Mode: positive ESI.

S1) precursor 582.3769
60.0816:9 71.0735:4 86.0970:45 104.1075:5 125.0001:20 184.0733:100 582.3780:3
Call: Tentatively the lipid PC 20:0;O (C28H57NO9P, [M]+). (p = 0.62). Energy setting: 27.5.

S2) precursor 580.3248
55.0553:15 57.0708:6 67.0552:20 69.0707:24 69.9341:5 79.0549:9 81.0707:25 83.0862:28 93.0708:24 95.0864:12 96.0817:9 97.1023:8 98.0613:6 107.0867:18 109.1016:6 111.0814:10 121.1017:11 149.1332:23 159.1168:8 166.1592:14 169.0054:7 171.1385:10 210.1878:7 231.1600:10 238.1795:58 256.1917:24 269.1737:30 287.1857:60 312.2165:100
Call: Best ion formula, uncertain: C27H51NO10P+. (p = 0.75). Energy setting: 27.5.

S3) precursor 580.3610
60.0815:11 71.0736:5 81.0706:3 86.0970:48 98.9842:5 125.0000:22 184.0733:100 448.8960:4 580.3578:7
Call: Likely formula C28H54NO9P ([M+H]+, ion C28H55NO9P+). Class: Glycerophospholipids. (p = 0.78). Energy setting: 27.5.

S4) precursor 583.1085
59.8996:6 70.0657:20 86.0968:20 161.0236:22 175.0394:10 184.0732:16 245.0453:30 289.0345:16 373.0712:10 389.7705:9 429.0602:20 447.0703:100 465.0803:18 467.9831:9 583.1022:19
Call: By mass alone: 86.0968 C5H12N+, 70.0657 C4H8N+. Often a marker: 70.0657 (proline immonium); isomers are possible. Energy setting: 27.5.

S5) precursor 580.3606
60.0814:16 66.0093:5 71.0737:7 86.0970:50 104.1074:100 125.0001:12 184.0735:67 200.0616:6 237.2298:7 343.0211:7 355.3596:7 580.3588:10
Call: Peaks explained: 184.0735 C5H15NO4P+, 104.1074 C5H14NO+, 86.0970 C5H12N+, 60.0814 C3H10N+. Likely formula C28H54NO9P ([M+H]+, ion C28H55NO9P+). Class: Glycerophospholipids. (p = 0.89). Energy setting: 27.5.

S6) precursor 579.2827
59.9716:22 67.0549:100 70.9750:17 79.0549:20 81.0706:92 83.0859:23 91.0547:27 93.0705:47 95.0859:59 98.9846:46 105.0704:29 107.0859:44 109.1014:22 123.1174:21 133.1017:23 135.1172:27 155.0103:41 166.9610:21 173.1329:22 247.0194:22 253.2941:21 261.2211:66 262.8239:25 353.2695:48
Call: By mass alone: 107.0859 C8H11+, 105.0704 C8H9+, 95.0859 C7H11+, 93.0705 C7H9+, 91.0547 C7H7+. Often a marker: 91.0547 (benzyl or tropylium); isomers are possible. Energy setting: 27.5.

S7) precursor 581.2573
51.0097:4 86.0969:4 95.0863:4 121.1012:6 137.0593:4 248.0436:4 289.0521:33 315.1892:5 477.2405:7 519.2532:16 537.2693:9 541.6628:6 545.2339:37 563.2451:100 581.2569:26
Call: By mass alone: 121.1012 C9H13+. Ranked ion formulas (unconfirmed): C27H42N4O6PS+, score 0.10. Energy setting: 27.5.

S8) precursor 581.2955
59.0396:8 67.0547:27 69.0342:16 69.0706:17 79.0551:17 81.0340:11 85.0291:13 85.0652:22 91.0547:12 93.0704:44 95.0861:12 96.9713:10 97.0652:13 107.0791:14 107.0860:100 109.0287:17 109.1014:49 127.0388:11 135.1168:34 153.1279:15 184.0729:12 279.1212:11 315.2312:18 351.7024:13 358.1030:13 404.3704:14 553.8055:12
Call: By mass alone: 135.1168 C10H15+, 109.1014 C8H13+, 107.0860 C8H11+, 93.0704 C7H9+, 67.0547 C5H7+. Energy setting: 27.5.

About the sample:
Species named by the depositors: Physcomitrium patens
Acquired on: Q Exactive
Study: Reference metabolome of Physcomitrium patens, several tissues, redundant spectra removed
